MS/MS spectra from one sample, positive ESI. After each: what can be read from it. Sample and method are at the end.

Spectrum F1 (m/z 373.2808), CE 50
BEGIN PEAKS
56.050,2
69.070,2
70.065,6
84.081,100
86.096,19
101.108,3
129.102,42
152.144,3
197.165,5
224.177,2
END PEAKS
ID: [M+H]+ of C18H36N4O4; a weak lead is Leu-Lys-Leu, CC(C)CC(N)C(=O)NC(CCCCN)C(=O)NC(CC(C)C)C(=O)O or something close to it. Class: Polypeptides. Estimated probability 0.53. Eluted at 7.6 min.
Peak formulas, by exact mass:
70.065 C4H8N+
84.081 C5H10N+
86.096 C5H12N+
129.102 C6H13N2O+
197.165 C11H21N2O+

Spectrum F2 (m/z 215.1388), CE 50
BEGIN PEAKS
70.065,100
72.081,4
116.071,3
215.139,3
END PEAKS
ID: Likely H-Pro-Val-OH, CC(C)C(NC(=O)C1CCCN1)C(=O)O or a close isomer (C10H18N2O3, [M+H]+). Class: Carboxylic acids and derivatives. Estimated probability 0.78. Eluted at 7.6 min.
Peak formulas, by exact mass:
70.065 C4H8N+
215.139 precursor
Possible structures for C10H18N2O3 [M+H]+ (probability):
H-Pro-Val-OH, CC(C)C(NC(=O)C1CCCN1)C(=O)O 78%
none of these 22%

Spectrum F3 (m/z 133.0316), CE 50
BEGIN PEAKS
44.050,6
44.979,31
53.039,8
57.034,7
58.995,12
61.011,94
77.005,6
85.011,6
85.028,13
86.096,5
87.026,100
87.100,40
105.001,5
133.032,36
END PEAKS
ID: Likely formula C5H8O2S ([M+H]+, ion C5H9O2S+). Estimated probability 0.73. The spectrum may be mixed. Eluted at 7.6 min.
Peak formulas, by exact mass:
44.979 CHS+ (loss of C4H8O2)
53.039 C4H5+ (loss of CH4O2S)
57.034 C3H5O+ (loss of C2H4OS)
58.995 C2H3S+ (loss of C3H6O2)
61.011 C2H5S+ (loss of C3H4O2)
77.005 C2H5OS+ (loss of C3H4O)
85.011 C4H5S+ (loss of CH4O2)
85.028 C4H5O2+ (loss of CH4S)
87.026 C4H7S+ (loss of CH2O2)
105.001 C3H5O2S+ (loss of C2H4)
133.032 precursor
Possible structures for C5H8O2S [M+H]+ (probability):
3-methylsulfanyloxolan-2-one, CSC1CCOC1=O 19%
none of these 81%

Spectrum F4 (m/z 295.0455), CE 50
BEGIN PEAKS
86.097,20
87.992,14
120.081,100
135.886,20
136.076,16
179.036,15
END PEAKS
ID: Fragments with one fitting formula: 86.097 C5H12N+. Eluted at 7.7 min.

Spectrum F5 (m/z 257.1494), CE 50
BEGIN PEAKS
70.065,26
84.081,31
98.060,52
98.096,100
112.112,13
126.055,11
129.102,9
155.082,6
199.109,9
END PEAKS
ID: Likely formula C12H20N2O4 ([M+H]+, ion C12H21N2O4+). Class: Carboxylic acids and derivatives. Estimated probability 0.75. The spectrum may be mixed. Eluted at 7.7 min.
Peak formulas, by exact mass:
70.065 C4H8N+
84.081 C5H10N+
98.060 C5H8NO+
98.096 C6H12N+
112.112 C7H14N+
126.055 C6H8NO2+
129.102 C6H13N2O+
155.082 C7H11N2O2+
Possible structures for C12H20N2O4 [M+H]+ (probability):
CCC(C)C(NC(=O)CN1CCCC1=O)C(=O)O 10%
CC(C)CC(NC(=O)C1CCCN1C=O)C(=O)O (in silico) 6%
CCC(C)C(NC(=O)C1CCCN1C=O)C(=O)O (in silico) 5%
CC(C)CC(NC(=O)CN1CCCC1=O)C(=O)O 3%
none of these 76%

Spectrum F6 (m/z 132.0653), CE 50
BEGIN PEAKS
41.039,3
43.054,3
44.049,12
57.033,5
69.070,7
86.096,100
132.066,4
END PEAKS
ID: Composition C5H10NO3+; not identified further. Some main peaks are unassigned, so the spectrum may be mixed. The spectrum may be mixed. Eluted at 7.6 min.

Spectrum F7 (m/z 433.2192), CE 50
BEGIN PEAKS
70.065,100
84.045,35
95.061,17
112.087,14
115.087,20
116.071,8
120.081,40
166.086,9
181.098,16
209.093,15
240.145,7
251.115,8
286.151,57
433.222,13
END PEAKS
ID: Likely formula C20H28N6O5 ([M+H]+, ion C20H29N6O5+). Class: Polypeptides. Estimated probability 0.87. Eluted at 7.7 min.
Peak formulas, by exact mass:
70.065 C4H8N+
84.045 C4H6NO+
95.061 C5H7N2+
112.087 C5H10N3+
115.087 C5H11N2O+
116.071 C5H10NO2+
120.081 C8H10N+
166.086 C9H12NO2+
181.098 C9H13N2O2+
209.093 C10H13N2O3+
240.145 C10H18N5O2+
286.151 C11H20N5O4+
433.222 precursor
Possible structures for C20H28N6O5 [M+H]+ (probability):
N=C(N)NCCCC(NC(=O)C1CCC(=O)N1)C(=O)NC(Cc1ccccc1)C(=O)O (in silico) 13%
none of these 87%

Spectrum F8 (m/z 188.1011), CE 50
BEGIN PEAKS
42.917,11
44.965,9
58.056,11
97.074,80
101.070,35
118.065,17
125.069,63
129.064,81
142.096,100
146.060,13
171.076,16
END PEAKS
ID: Precursor loses NH3 to 171.076, CH2O2 to 142.096. Eluted at 7.6 min.

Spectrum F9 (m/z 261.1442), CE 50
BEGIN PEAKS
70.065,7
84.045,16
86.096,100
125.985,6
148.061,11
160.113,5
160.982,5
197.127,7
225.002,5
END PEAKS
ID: Likely Leu-Glu, CC(C)CC(N)C(=O)NC(CCC(=O)O)C(=O)O or a close isomer (C11H20N2O5, [M+H]+). Class: Carboxylic acids and derivatives. Estimated probability 0.86. Eluted at 7.6 min.
Peak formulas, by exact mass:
70.065 C4H8N+
84.045 C4H6NO+
86.096 C5H12N+
148.061 C5H10NO4+
Possible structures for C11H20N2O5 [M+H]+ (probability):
Leu-Glu, CC(C)CC(N)C(=O)NC(CCC(=O)O)C(=O)O 86%
none of these 14%

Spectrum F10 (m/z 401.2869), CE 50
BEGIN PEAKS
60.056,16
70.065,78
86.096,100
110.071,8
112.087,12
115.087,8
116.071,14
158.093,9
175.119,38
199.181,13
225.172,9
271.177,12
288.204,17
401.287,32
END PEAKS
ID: [M+H]+ of C18H36N6O4; a weak lead is Arg-Ile-Ile, CCC(C)C(NC(=O)C(NC(=O)C(N)CCCN=C(N)N)C(C)CC)C(=O)O or something close to it. Class: Polypeptides. Estimated probability 0.52. Eluted at 7.6 min.
Peak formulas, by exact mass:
70.065 C4H8N+
86.096 C5H12N+
110.071 C5H8N3+
112.087 C5H10N3+
115.087 C5H11N2O+
116.071 C5H10NO2+
158.093 C6H12N3O2+
175.119 C6H15N4O2+
199.181 C11H23N2O+
271.177 C12H23N4O3+
401.287 precursor
Possible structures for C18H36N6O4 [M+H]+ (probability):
Arg-Ile-Ile, CCC(C)C(NC(=O)C(NC(=O)C(N)CCCN=C(N)N)C(C)CC)C(=O)O 10%
Arg-Leu-Leu, CC(C)CC(NC(=O)C(CC(C)C)NC(=O)C(N)CCCN=C(N)N)C(=O)O 5%
Arg-Leu-Ile, CCC(C)C(NC(=O)C(CC(C)C)NC(=O)C(N)CCCN=C(N)N)C(=O)O 4%
none of these 81%

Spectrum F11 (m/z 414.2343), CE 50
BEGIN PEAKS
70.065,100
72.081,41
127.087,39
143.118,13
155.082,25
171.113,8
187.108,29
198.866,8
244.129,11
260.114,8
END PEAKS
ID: [M+H]+ of C18H31N5O6; a weak lead is CC(N)C(=O)NC(C(=O)NCC(=O)N1CCCC1C(=O)NC(C)C(=O)O)C(C)C or something close to it. Class: Polypeptides. Estimated probability 0.51. Eluted at 7.6 min.
Peak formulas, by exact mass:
70.065 C4H8N+
72.081 C4H10N+
127.087 C6H11N2O+
143.118 C7H15N2O+
155.082 C7H11N2O2+
171.113 C8H15N2O2+
187.108 C8H15N2O3+
244.129 C10H18N3O4+
Possible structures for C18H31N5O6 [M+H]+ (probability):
CC(N)C(=O)NC(C(=O)NCC(=O)N1CCCC1C(=O)NC(C)C(=O)O)C(C)C 39%
CC(NC(=O)C1CCCN1C(=O)CNC(=O)C(C)NC(=O)C(N)C(C)C)C(=O)O (in silico) 3%
none of these 58%

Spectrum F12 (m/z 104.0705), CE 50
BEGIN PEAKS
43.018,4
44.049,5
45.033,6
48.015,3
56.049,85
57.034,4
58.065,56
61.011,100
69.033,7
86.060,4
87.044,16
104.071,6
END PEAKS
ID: Likely formula C4H9NO2 ([M+H]+, ion C4H10NO2+). Estimated probability 0.85. Eluted at 7.7 min.
Peak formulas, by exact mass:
43.018 C2H3O+ (loss of C2H7NO)
44.049 C2H6N+ (loss of C2H4O2)
45.033 C2H5O+ (loss of C2H5NO)
56.049 C3H6N+ (loss of CH4O2)
58.065 C3H8N+ (loss of CH2O2)
69.033 C4H5O+ (loss of H2O + NH3)
87.044 C4H7O2+ (loss of NH3)
104.071 precursor
Possible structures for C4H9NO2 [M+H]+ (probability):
(3-aminooxetan-3-yl)methanol, NC1(CO)COC1 11%
none of these 89%

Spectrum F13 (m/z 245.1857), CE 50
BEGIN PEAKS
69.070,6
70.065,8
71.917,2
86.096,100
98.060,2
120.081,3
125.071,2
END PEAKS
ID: [M+H]+ of C12H24N2O3; a weak lead is H-Leu-Ile-OH, CCC(C)C(NC(=O)C(N)CC(C)C)C(=O)O or something close to it. Class: Carboxylic acids and derivatives. Estimated probability 0.57. Eluted at 7.6 min.
Peak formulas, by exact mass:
69.070 C5H9+
70.065 C4H8N+
86.096 C5H12N+

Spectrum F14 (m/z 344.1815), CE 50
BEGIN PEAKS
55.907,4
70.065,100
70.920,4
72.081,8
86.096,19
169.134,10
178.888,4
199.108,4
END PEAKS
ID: Likely Pro-Val-Glu, CC(C)C(NC(=O)C1CCCN1)C(=O)NC(CCC(=O)O)C(=O)O or a close isomer (C15H25N3O6, [M+H]+). Estimated probability 0.72. Eluted at 7.7 min.
Peak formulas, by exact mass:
70.065 C4H8N+
72.081 C4H10N+
86.096 C5H12N+
169.134 C9H17N2O+
Possible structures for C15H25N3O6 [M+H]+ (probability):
Pro-Val-Glu, CC(C)C(NC(=O)C1CCCN1)C(=O)NC(CCC(=O)O)C(=O)O 72%
none of these 28%

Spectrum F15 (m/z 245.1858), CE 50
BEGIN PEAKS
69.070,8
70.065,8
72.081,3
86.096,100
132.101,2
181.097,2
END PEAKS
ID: [M+H]+ of C12H24N2O3; a weak lead is H-Leu-Ile-OH, CCC(C)C(NC(=O)C(N)CC(C)C)C(=O)O or something close to it. Class: Carboxylic acids and derivatives. Estimated probability 0.57. Eluted at 7.7 min.
Peak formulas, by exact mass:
69.070 C5H9+
70.065 C4H8N+
86.096 C5H12N+

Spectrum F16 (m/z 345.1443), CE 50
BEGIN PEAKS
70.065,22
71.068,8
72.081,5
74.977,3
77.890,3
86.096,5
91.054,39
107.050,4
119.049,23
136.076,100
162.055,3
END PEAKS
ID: Likely Tyr-Tyr, NC(Cc1ccc(O)cc1)C(=O)NC(Cc1ccc(O)cc1)C(=O)O or a close isomer (C18H20N2O5, [M+H]+). Class: Carboxylic acids and derivatives. Estimated probability 0.85. Eluted at 7.6 min.
Peak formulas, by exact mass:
70.065 C4H8N+
72.081 C4H10N+
86.096 C5H12N+
91.054 C7H7+
107.050 C7H7O+
119.049 C8H7O+
136.076 C8H10NO+
Possible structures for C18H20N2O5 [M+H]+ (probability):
Tyr-Tyr, NC(Cc1ccc(O)cc1)C(=O)NC(Cc1ccc(O)cc1)C(=O)O 85%
none of these 15%

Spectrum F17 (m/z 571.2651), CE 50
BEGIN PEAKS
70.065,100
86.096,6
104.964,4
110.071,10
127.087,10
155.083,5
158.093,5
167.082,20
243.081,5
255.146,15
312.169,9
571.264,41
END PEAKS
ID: Fragments with one fitting formula: 167.082 C8H11N2O2+, 127.087 C6H11N2O+, 110.071 C5H8N3+, 86.096 C5H12N+, 70.065 C4H8N+. Eluted at 7.7 min.

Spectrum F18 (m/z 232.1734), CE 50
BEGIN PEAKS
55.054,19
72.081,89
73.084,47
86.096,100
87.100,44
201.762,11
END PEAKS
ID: [M+H]+ of C11H22N2O3; a weak lead is ValylIsoleucine, CCC(C)C(NC(=O)C(N)C(C)C)C(=O)O or something close to it. Class: Carboxylic acids and derivatives. The selected precursor is its M+1 isotope peak. Estimated probability 0.51. Eluted at 7.6 min.

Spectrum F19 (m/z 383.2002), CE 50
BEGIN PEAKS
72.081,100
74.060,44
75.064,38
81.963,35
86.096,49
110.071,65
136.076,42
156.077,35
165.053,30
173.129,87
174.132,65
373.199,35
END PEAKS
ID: Likely formula C18H27N3O6 ([M+H]+, ion C18H28N3O6+). The selected precursor is its M+1 isotope peak. Estimated probability 0.93. Eluted at 7.6 min.

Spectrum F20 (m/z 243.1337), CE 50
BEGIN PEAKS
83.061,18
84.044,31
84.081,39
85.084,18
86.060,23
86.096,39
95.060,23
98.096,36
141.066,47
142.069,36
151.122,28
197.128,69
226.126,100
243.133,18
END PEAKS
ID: Likely formula C11H18N2O4 ([M+H]+, ion C11H19N2O4+). Class: Carboxylic acids and derivatives. Estimated probability 0.93. Eluted at 7.7 min.
Peak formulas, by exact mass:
83.061 C4H7N2+
84.044 C4H6NO+
84.081 C5H10N+
86.060 C4H8NO+
86.096 C5H12N+
95.060 C5H7N2+
98.096 C6H12N+
141.066 C6H9N2O2+
151.122 C9H15N2+ (loss of C2H4O4)
197.128 C10H17N2O2+ (loss of CH2O2)
243.133 precursor

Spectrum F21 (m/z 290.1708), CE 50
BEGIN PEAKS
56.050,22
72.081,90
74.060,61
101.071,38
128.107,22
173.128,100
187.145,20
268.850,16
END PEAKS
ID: [M+H]+ of C12H23N3O5; a weak lead is Thr-Val-Ala, CC(NC(=O)C(NC(=O)C(N)C(C)O)C(C)C)C(=O)O or something close to it. Estimated probability 0.60. Eluted at 7.7 min.
Peak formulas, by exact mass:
56.050 C3H6N+
72.081 C4H10N+
74.060 C3H8NO+
101.071 C4H9N2O+
128.107 C7H14NO+
173.128 C8H17N2O2+
187.145 C9H19N2O2+
Possible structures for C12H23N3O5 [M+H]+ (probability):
Thr-Val-Ala, CC(NC(=O)C(NC(=O)C(N)C(C)O)C(C)C)C(=O)O 60%
none of these 40%

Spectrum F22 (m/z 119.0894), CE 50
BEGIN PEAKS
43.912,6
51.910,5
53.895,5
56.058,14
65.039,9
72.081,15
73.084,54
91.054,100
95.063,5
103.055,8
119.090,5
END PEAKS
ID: Precursor loses CH2O2 to 73.084. Eluted at 7.6 min.

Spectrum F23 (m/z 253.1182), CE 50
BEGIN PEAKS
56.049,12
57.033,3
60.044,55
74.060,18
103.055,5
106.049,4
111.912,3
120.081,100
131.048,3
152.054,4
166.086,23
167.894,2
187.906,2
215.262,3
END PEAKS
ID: [M+H]+ of C12H16N2O4; a weak lead is Ser-phe, NC(CO)C(=O)NC(Cc1ccccc1)C(=O)O or something close to it. Class: Carboxylic acids and derivatives. Estimated probability 0.64. Eluted at 7.7 min.
Peak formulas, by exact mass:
56.049 C3H6N+
60.044 C2H6NO+
74.060 C3H8NO+
103.055 C8H7+
120.081 C8H10N+
166.086 C9H12NO2+ (loss of C3H5NO2)
Possible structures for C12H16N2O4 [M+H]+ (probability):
Ser-phe, NC(CO)C(=O)NC(Cc1ccccc1)C(=O)O 15%
H-Phe-Ser-OH, NC(Cc1ccccc1)C(=O)NC(CO)C(=O)O 4%
none of these 81%

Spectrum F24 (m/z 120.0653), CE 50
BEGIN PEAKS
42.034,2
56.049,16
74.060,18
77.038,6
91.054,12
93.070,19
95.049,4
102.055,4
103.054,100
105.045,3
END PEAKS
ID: Composition C4H10NO3+; not identified further. The spectrum may be mixed. Eluted at 7.7 min.

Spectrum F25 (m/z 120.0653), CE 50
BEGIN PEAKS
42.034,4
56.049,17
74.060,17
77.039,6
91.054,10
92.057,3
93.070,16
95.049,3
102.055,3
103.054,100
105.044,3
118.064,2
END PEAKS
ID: Composition C4H10NO3+; not identified further. The spectrum may be mixed. Eluted at 7.6 min.

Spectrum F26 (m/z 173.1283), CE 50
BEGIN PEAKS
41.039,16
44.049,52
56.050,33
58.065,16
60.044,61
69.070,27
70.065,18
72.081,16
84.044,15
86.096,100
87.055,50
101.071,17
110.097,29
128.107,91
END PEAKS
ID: Likely formula C8H16N2O2 ([M+H]+, ion C8H17N2O2+). Estimated probability 0.70. Eluted at 7.7 min.
Peak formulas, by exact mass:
41.039 C3H5+
44.049 C2H6N+
56.050 C3H6N+
58.065 C3H8N+
60.044 C2H6NO+
69.070 C5H9+
70.065 C4H8N+
72.081 C4H10N+
84.044 C4H6NO+ (loss of C4H11NO)
86.096 C5H12N+ (loss of C3H5NO2)
87.055 C3H7N2O+ (loss of C5H10O)
101.071 C4H9N2O+ (loss of C4H8O)
110.097 C7H12N+ (loss of CH5NO2)
128.107 C7H14NO+ (loss of CH3NO)

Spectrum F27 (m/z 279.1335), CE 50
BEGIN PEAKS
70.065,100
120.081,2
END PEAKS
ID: Tentative composition C14H19N2O4+. Class: Carboxylic acids and derivatives. Estimated probability 0.82. Eluted at 7.6 min.
Peak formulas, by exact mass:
70.065 C4H8N+
Possible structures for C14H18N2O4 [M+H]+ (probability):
prolyltyrosine, O=C(O)C(Cc1ccc(O)cc1)NC(=O)C1CCCN1 44%
none of these 56%

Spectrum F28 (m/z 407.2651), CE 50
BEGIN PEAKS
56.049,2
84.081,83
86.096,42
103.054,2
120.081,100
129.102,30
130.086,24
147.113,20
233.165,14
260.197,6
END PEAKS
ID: [M+H]+ of C21H34N4O4; a weak lead is phenylalanylleucyllysine, CC(C)CC(NC(=O)C(N)Cc1ccccc1)C(=O)NC(CCCCN)C(=O)O or something close to it. Class: Polypeptides. Estimated probability 0.68. Eluted at 7.7 min.
Peak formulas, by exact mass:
84.081 C5H10N+
86.096 C5H12N+
120.081 C8H10N+
129.102 C6H13N2O+
130.086 C6H12NO2+
147.113 C6H15N2O2+
233.165 C14H21N2O+
260.197 C12H26N3O3+
Possible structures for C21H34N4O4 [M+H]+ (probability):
phenylalanylleucyllysine, CC(C)CC(NC(=O)C(N)Cc1ccccc1)C(=O)NC(CCCCN)C(=O)O 68%
FIK, CCC(C)C(NC(=O)C(N)Cc1ccccc1)C(=O)NC(CCCCN)C(=O)O 4%
none of these 28%

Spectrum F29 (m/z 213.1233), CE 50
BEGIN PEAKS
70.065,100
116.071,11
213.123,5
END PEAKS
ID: [M+H]+ of C10H16N2O3; a weak lead is Pro-Pro, O=C(O)C1CCCN1C(=O)C1CCCN1 or something close to it. Class: Carboxylic acids and derivatives. Estimated probability 0.60. Eluted at 7.7 min.
Peak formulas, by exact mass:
70.065 C4H8N+
116.071 C5H10NO2+ (loss of C5H7NO)
213.123 precursor
Possible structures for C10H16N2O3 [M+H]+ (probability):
Pro-Pro, O=C(O)C1CCCN1C(=O)C1CCCN1 60%
none of these 40%

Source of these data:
Organism: Escherichia coli
Instrument: Thermo Orbitrap Exploris 240
Sample: strain: clinical isolate; dose: 4x MIC; material: culture supernatant; time: 2 h
Dataset: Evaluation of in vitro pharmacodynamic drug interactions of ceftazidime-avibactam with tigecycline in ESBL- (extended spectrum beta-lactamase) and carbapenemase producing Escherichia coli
